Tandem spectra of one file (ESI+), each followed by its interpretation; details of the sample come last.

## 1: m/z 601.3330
341.3052 999 C21H41O3+
342.3089 267
155.0125 143
98.9852 47 H4O4P+
ID: Probably LPI 18:0, C27H53O12P, as [M+H]+. Confidence 0.77. Retention time: 6.9 min.

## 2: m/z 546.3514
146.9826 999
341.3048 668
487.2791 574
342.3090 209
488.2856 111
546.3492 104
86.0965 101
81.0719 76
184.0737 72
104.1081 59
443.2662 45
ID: The ion is C26H54NNaO7P+. This scan alone may not settle the call. Retention time: 6.9 min.

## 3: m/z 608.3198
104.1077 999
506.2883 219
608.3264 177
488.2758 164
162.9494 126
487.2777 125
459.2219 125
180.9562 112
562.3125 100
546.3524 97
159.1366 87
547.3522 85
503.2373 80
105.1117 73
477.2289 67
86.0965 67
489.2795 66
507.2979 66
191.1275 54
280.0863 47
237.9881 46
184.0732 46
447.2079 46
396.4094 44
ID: Small ions: 104.1077 C5H14NO+, 86.0965 C5H12N+. Retention time: 7.1 min.

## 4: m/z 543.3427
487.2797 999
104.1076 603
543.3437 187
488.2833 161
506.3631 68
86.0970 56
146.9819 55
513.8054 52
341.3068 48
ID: Small ions: 104.1076 C5H14NO+, 86.0970 C5H12N+. Retention time: 7.1 min.

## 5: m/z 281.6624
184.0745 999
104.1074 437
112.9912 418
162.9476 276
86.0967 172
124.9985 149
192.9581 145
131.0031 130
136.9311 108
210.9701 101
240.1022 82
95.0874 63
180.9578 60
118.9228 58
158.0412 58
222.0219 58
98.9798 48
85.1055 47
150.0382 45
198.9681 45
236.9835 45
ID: Unassigned. Retention time: 7.1 min.

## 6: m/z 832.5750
184.0744 999
832.5792 372 C46H84NNaO8P+ precursor
773.5113 308 C43H75NaO8P+ loss of C3H9N
649.5106 248
830.5670 197
502.3285 178 C24H50NNaO6P+
774.5173 146
650.5190 146
775.5281 139 C43H77NaO8P+ loss of C3H7N
780.5429 135
146.9819 105 C2H5NaO4P+
577.5203 86
647.5010 79
478.3279 76 C22H50NNaO6P+
578.2575 71
829.0560 70
86.0986 59
776.5275 59 C42H76NNaO8P+ loss of C4H8
503.3325 56
576.2607 52
577.2548 50
185.0733 49
648.5072 46
829.0193 44
651.5187 43
772.4891 43
ID: Best ion formula, uncertain: C46H84NNaO8P+. Class: Glycerophospholipids. Confidence 0.77. Retention time: 7.4 min.

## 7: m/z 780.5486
184.0741 999
780.5541 377 C42H80NNaO8P+ precursor
146.9823 354 C2H5NaO4P+
597.4850 279
721.4749 263
598.4885 133
723.4940 128 C39H73NaO8P+ loss of C3H7N
722.4796 126
599.4985 108
575.5040 98
86.0977 61 C5H12N+
577.5183 48 C35H70NaO4+
576.5043 44
502.3267 41
ID: Best ion formula, uncertain: C42H80NNaO8P+. Class: Glycerophospholipids. Confidence 0.62. Retention time: 7.7 min.

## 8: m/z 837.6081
184.0743 999
780.5536 414
834.5979 319
577.5148 220
782.5704 187 C44H81NO8P+ loss of C3H5N
775.5231 151
781.5494 149 C43H78N2O8P+ loss of C4H8
835.5984 118
478.3244 102 C28H47O4P+•
834.5085 99
723.4910 97
721.4810 95 C41H70O8P+
833.5867 93
185.0771 75
575.4983 74
783.5864 71 C47H80N2O5P+ loss of 3 H2O
146.9792 61
722.4855 60
502.3256 53
832.5814 53
578.5225 50
651.5302 46
774.5135 45
576.5104 44
121.1009 40 C9H13+
652.5316 40
ID: Best ion formula, uncertain: C47H86N2O8P+. Retention time: 7.8 min.

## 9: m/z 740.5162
184.0745 999
603.5323 333
599.5081 211 C39H67O4+
600.5062 170
313.2787 72
604.5332 69
89.0619 52
186.0762 46
601.5123 42
ID: Best ion formula, uncertain: C41H75NO8P+. Class: Glycerophospholipids. Confidence 0.72. Retention time: 7.9 min.

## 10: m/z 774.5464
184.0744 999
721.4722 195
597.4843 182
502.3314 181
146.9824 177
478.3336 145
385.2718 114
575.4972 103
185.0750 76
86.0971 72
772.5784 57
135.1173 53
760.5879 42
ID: Small ions: 135.1173 C10H15+, 86.0971 C5H12N+. Retention time: 7.9 min.

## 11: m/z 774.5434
184.0741 999
721.4757 127
146.9826 107
597.4837 100
575.5020 90
502.3287 77
185.0802 71
504.3396 66
385.2702 65
770.6085 46
478.3305 45 C24H49NO6P+
413.2544 44
ID: Best ion formula, uncertain: C45H77NO7P+. Retention time: 7.9 min.

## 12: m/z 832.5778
184.0741 999
832.5804 469 C46H84NNaO8P+ precursor
146.9830 242 C2H5NaO4P+
649.5201 231
575.5021 198 C35H68NaO4+
780.5485 197
773.5107 189 C43H75NaO8P+ loss of C3H9N
830.5654 161
775.5209 129
651.5347 120
774.5073 95 C42H74NNaO8P+ loss of C4H10
478.3293 91
185.0784 82
650.5217 74
502.3155 73
776.5199 69
647.5009 69
86.0974 67 C5H12N+
576.2589 63
772.5045 57
577.5135 52
771.5048 51
648.5080 44
628.5389 41
ID: Best ion formula, uncertain: C46H84NNaO8P+. Class: Glycerophospholipids. This scan alone may not settle the call. Confidence 0.75. Retention time: 8.0 min.

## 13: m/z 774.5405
184.0737 999
385.2705 237
721.4744 148
146.9825 138
597.4855 114
185.0766 86
86.0980 84
478.3286 71
386.2779 69
770.6058 64
774.5427 44 C45H77NO7P+ precursor
731.5073 40 C43H72O7P+ loss of C2H5N
ID: Best ion formula, uncertain: C45H77NO7P+. Retention time: 8.1 min.

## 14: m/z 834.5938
184.0740 999
832.5825 228
834.5972 180 C48H85NO8P+ precursor
146.9815 139
780.5475 119 C48H77O6P+•
775.5245 100
650.5209 92
773.5070 90
577.5134 90
831.5689 81
185.0796 74
649.5139 67
575.5027 62
86.0972 60 C5H12N+
774.5098 52
830.5575 48
652.5360 45 C42H70NO4+
771.4902 43
782.5645 40
ID: Tentatively the lipid PC 40:6 (C48H84NO8P, [M+H]+). Confidence 0.66. Retention time: 8.1 min.

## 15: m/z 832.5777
184.0744 999
832.5755 233
649.5143 195
647.5020 109 C36H72O7P+
773.5074 109
775.5269 106
146.9814 104
830.5640 97
650.5225 93
575.5024 81
651.5323 80
774.5081 70 C44H73NO8P+ loss of C4H10
648.5018 63
771.4905 61
776.5302 53 C44H75NO8P+ loss of C4H8
577.5222 52 C37H69O4+
86.0955 43
478.3228 41
ID: C48H83NO8P+; most likely C48H82NO8P as [M+H]+. No structure assigned. This scan alone may not settle the call. Confidence 0.78. Retention time: 8.2 min.

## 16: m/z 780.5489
184.0740 999
780.5516 172 C42H80NNaO8P+ precursor
146.9825 151 C2H5NaO4P+
721.4767 116
597.4840 100
723.4932 89
599.4994 70
86.0968 52 C5H12N+
722.4796 50
724.4966 48
185.0775 41
ID: Best ion formula, uncertain: C42H80NNaO8P+. Class: Glycerophospholipids. Confidence 0.62. Retention time: 8.2 min.

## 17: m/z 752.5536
184.0743 999
361.2730 681
362.2795 257
611.5394 245
392.2940 233 C20H43NO4P+
725.5516 181 C42H78O7P+ loss of HCN
726.5595 115 C42H79O7P+•
385.2729 83 C18H42O6P+
393.2986 73
666.4829 71
484.2812 63
89.0613 62
365.2657 60
612.5504 56 C37H75NO3P+
694.5035 55
386.2734 52
750.0380 50
750.5413 49
749.5288 43
ID: The ion is C43H79NO7P+. Class: Glycerophospholipids. This scan alone may not settle the call. Confidence 0.96. Retention time: 8.3 min.

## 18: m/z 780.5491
184.0737 999
780.5510 130 C42H80NNaO8P+ precursor
146.9820 103 C2H5NaO4P+
723.4927 70
721.4760 59
599.5013 56
597.4849 54
185.0775 48
ID: Best ion formula, uncertain: C42H80NNaO8P+. Class: Glycerophospholipids. Confidence 0.62. Retention time: 8.4 min.

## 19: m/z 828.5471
184.0748 999
828.5513 350 C46H80NNaO8P+ precursor
769.4724 235
645.4841 206
773.5084 204
146.9810 195
771.4944 190 C43H73NaO8P+ loss of C3H7N
646.4863 154
772.4962 120 C42H72NNaO8P+ loss of C4H8
647.4987 114
775.5287 102
86.0990 101
770.4791 97 C42H70NNaO8P+ loss of C4H10
648.5035 85 C42H66NO4+
650.5240 68
124.9992 66
649.5137 61
825.0684 57
526.3243 50
626.5403 50
826.4738 49
623.5170 47
774.5030 46
726.5574 45
506.3857 44
825.5057 43
782.5828 42
465.2323 41
ID: Best ion formula, uncertain: C46H80NNaO8P+. Class: Glycerophospholipids. Confidence 0.89. Retention time: 8.4 min.

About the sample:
Organism: Homo sapiens
MS platform: maXis
Preparation in this study: Stool extracted overnight at 4 C in 70% methanol with sulfamethoxazole standard, diluted 1:4; Kinetex C18 UPLC, Bruker maxis qTOF, positive mode, data-dependent MS2.
Run details: clinical group: inflammatory bowel disease; material: blood serum
Study: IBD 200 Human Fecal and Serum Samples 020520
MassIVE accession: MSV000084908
